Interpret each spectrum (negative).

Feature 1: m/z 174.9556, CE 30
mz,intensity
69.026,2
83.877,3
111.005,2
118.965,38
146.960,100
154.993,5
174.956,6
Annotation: Likely inorganic or metal-containing ion. RT 10.0 min.

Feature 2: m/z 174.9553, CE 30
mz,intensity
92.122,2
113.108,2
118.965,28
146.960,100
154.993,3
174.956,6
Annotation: Likely inorganic or metal-containing ion. This scan alone may not settle the call. RT 10.0 min.

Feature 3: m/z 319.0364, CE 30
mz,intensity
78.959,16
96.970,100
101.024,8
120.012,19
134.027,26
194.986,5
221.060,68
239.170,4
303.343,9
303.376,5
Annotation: Mass differences fit H3PO4 to 221.060. Formula candidates: C7H16N2O8PS- 0.41. RT 10.0 min.

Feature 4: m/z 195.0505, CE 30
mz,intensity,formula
59.014,20,C2H3O2-
75.009,100,C2H3O3-
78.959,25,
85.030,8,C4H5O2-
87.009,20,C3H3O3-
89.025,8,C3H5O3-
96.969,67,
99.009,27,C4H3O3- (loss of C2H8O4)
99.864,7,
129.018,51,C5H5O4- (loss of CH6O3)
130.992,26,
168.115,6,
177.040,13,C6H9O6- (loss of H2O)
195.051,84,C6H11O7- (precursor)
Annotation: Tentatively Gluconic acid, O=C(O)C(O)C(O)C(O)C(O)CO or a related isomer (C6H12O7, [M-H]-). RT 10.0 min.
Possible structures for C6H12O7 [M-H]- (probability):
- 0.32 Gluconic acid, O=C(O)C(O)C(O)C(O)C(O)CO
- 0.08 [O-][O+]=CC(O)C(O)C(O)C(O)CO
- 0.60 other

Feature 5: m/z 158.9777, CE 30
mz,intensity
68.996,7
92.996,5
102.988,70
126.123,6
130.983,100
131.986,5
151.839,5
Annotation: Reads as magnesium adduct ion (MgC3H3O6-). This scan alone may not settle the call. RT 10.1 min.

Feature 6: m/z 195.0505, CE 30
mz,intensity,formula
59.014,24,C2H3O2-
64.925,5,
71.014,10,C3H3O2-
71.078,5,
75.009,100,C2H3O3-
78.959,15,
83.014,6,C4H3O2-
87.009,19,C3H3O3-
89.024,15,C3H5O3-
95.062,5,
96.970,68,
99.009,20,C4H3O3- (loss of C2H8O4)
129.019,53,C5H5O4- (loss of CH6O3)
130.992,20,
137.825,6,
158.008,5,
177.039,8,C6H9O6- (loss of H2O)
181.142,5,
195.050,98,C6H11O7- (precursor)
Annotation: Tentatively Gluconic acid, O=C(O)C(O)C(O)C(O)C(O)CO or a related isomer (C6H12O7, [M-H]-). Likely class: Organooxygen compounds. RT 10.0 min.
Possible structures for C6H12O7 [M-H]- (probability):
- 0.32 Gluconic acid, O=C(O)C(O)C(O)C(O)C(O)CO
- 0.08 [O-][O+]=CC(O)C(O)C(O)C(O)CO
- 0.60 other

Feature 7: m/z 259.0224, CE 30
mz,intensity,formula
78.959,85,O3P-
81.920,2,
96.970,74,H2O4P-
156.105,2,
171.983,3,
178.996,2,
210.863,2,
214.158,2,
259.023,100,C6H12O9P- (precursor)
Annotation: [M-H]- of C6H13O9P; best candidate, uncertain: fructose 1-phosphate, O=C(COP(=O)(O)O)C(O)C(O)C(O)CO. RT 10.0 min.

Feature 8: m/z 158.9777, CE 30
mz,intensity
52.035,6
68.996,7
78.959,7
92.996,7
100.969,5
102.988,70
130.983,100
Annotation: Reads as magnesium adduct ion (MgC3H3O6-). This scan alone may not settle the call. RT 10.0 min.

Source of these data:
MS platform: Thermo Q Exactive HF hybrid Orbitrap
Run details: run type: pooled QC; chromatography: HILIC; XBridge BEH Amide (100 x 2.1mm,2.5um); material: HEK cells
Study: Photoaffinity ligand of Cystic Fibrosis corrector VX-445 identifies SCCPDH as an off-target
Repository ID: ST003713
